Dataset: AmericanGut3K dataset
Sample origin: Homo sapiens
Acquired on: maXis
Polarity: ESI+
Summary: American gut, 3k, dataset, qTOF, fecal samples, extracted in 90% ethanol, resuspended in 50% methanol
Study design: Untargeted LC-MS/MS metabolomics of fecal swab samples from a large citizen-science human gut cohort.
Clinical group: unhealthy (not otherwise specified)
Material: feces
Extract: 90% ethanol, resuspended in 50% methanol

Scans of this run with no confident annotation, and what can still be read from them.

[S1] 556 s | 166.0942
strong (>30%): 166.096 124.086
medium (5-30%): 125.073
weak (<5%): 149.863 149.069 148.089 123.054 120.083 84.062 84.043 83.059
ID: Likely formula C10H12O2 ([M+H]+, ion C10H13O2+). The selected precursor is its M+1 isotope peak. (p = 0.72)

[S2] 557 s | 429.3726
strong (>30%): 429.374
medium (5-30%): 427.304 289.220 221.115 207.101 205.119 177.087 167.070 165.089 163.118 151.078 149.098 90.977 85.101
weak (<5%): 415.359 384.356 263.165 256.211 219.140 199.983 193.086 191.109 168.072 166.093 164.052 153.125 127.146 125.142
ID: Tentative composition C29H49O2+.

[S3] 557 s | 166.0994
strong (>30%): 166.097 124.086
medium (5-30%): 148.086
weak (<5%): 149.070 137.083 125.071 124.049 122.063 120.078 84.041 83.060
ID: Likely formula C8H11N3O ([M+H]+, ion C8H12N3O+). (p = 0.81).
Peaks: 166.097 C8H12N3O+ (precursor) | 149.070 C8H9N2O+ (NH3 lost) | 148.086 C8H10N3+ (H2O lost) | 125.071 C6H9N2O+ (C2H3N lost) | 124.086 C6H10N3+ (C2H2O lost) | 124.049 C5H6N3O+ (C3H6 lost) | 83.060 C4H7N2+ (C4H5NO lost)
Chance of each structure for C8H11N3O [M+H]+: CC(=O)Nc1ccc(C)c(N)n1 (in silico) (0.08) | N-(2,4-diaminophenyl)acetamide, CC(=O)Nc1ccc(N)cc1N (0.08) | CC(=O)Nc1nc(N)ccc1C (in silico) (0.04) | CC(=O)Nc1cc(C)cc(N)n1 (in silico) (0.04) | something else (0.76)

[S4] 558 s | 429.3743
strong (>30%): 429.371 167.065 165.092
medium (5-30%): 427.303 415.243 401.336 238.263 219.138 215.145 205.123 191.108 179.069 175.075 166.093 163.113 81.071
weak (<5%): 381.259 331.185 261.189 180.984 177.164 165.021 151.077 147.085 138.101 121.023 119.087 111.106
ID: Tentative composition C29H49O2+.

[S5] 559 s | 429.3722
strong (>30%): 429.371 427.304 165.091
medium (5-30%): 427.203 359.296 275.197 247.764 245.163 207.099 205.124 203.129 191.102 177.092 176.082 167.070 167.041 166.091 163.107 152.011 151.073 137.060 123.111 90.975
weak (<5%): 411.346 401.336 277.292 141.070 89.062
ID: The ion is C29H49O2+.

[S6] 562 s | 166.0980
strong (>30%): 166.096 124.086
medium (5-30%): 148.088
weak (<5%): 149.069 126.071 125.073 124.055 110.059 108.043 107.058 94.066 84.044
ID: Likely formula C8H11N3O ([M+H]+, ion C8H12N3O+). (p = 0.82).
Peaks: 166.096 C8H12N3O+ (precursor) | 149.069 C8H9N2O+ (NH3 lost) | 124.086 C6H10N3+ (C2H2O lost) | 107.058 C6H7N2+ (C2H5NO lost) | 84.044 C4H6NO+ (C4H6N2 lost)
Chance of each structure for C8H11N3O [M+H]+: N-(2,4-diaminophenyl)acetamide, CC(=O)Nc1ccc(N)cc1N (0.06) | CC(=O)Nc1ccc(C)c(N)n1 (in silico) (0.05) | CC(=O)Nc1nc(N)ccc1C (in silico) (0.04) | CC(=O)Nc1cc(C)cc(N)n1 (in silico) (0.04) | something else (0.81)

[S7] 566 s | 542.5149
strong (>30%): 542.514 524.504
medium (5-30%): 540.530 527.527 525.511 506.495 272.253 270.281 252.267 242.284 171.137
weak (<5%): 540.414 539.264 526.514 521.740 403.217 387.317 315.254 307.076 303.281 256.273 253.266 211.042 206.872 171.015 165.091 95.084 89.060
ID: Tentative composition C33H68NO4+. (p = 0.61).
Peaks: 542.514 C33H68NO4+ (precursor) | 524.504 C33H66NO3+ (H2O lost) | 506.495 C33H64NO2+ (2 H2O lost) | 315.254 C18H35O4+ | 252.267 C17H34N+ | 242.284 C16H36N+ | 171.137 C10H19O2+ | 165.091 C10H13O2+ | 95.084 C7H11+

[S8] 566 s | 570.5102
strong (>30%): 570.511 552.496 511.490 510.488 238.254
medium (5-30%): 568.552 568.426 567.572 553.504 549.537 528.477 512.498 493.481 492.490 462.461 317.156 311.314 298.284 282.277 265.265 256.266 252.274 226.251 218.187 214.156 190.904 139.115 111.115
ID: Tentative composition C34H68NO5+. (p = 0.53).
Peaks: 570.511 C34H68NO5+ (precursor) | 552.496 C34H66NO4+ (H2O lost) | 512.498 C32H66NO3+ (C2H2O2 lost) | 510.488 C32H64NO3+ (C2H4O2 lost) | 462.461 C31H60NO+ (C3H8O4 lost) | 282.277 C18H36NO+ | 226.251 C15H32N+ | 111.115 C8H15+

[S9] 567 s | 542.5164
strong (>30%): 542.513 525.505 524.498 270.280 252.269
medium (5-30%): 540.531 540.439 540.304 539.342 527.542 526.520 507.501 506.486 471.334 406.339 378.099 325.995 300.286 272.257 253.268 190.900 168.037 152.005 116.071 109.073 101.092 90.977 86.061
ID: A weak lead: Cer 33:0;O3, C33H67NO4, [M+H]+.

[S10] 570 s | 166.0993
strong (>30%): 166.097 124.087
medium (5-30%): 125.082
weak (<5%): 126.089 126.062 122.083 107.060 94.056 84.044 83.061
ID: Likely formula C8H11N3O ([M+H]+, ion C8H12N3O+). (p = 0.83).
Peaks: 166.097 C8H12N3O+ (precursor) | 124.087 C6H10N3+ (C2H2O lost) | 83.061 C4H7N2+ (C4H5NO lost)
Chance of each structure for C8H11N3O [M+H]+: CC(=O)Nc1ccc(C)c(N)n1 (in silico) (0.08) | N-(2,4-diaminophenyl)acetamide, CC(=O)Nc1ccc(N)cc1N (0.08) | CC(=O)Nc1nc(N)ccc1C (in silico) (0.04) | CC(=O)Nc1cc(C)cc(N)n1 (in silico) (0.04) | something else (0.76)

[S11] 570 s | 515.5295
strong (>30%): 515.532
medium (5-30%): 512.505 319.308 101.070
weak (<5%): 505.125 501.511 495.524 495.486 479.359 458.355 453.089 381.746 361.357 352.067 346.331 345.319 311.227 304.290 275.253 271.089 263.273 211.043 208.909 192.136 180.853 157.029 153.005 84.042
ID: Precursor loses HF to 495.524. By mass alone: 101.070 C4H9N2O+.

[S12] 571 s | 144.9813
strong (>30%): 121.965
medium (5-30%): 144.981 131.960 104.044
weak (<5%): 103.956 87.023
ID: Tentative composition C5H2N2NaS+. This scan alone may not settle the call. Much of the strong signal is not assigned to this ion.

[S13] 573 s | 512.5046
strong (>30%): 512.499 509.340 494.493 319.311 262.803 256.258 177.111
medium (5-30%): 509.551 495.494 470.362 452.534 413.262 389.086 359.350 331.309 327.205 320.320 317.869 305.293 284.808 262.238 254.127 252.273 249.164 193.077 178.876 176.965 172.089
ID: The ion is C32H66NO3+. This scan alone may not settle the call. Much of the strong signal is not assigned to this ion.

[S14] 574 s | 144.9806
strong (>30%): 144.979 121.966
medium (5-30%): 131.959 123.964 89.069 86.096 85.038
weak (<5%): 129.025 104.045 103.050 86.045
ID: The ion is C2H7ClO3P+. This scan alone may not settle the call. Much of the strong signal is not assigned to this ion.

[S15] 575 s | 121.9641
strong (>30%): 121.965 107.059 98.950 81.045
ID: Reads as inorganic or metal-containing ion. This scan alone may not settle the call. (p = 0.71)
